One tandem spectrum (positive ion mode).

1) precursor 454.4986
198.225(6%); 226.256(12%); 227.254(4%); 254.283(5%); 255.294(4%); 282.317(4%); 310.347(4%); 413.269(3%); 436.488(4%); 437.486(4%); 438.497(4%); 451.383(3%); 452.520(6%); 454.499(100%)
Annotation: Ion formula probably C30H64NO+. It comes off at 10.1 min.

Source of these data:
Organism: Cyanobacteria
Instrument: maXis
Data set: Cyanobacteria Plate 32 33 34
Accession: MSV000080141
